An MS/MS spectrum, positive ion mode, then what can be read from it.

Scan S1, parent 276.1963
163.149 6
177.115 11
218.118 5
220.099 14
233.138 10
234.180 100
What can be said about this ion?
Composition C17H26NO2+; not identified further. This scan alone may not settle the call. Some main peaks are unassigned, so the spectrum may be mixed. RT = 32.6 min

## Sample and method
Organism or sample type: Homo sapiens
Mass spectrometer: LTQ Orbitrap Velos
Sample metadata: material: cells; strain: HEK293T-ACE2; treatment: SARS-CoV-2 infection (USA-WA1/2020)
Title: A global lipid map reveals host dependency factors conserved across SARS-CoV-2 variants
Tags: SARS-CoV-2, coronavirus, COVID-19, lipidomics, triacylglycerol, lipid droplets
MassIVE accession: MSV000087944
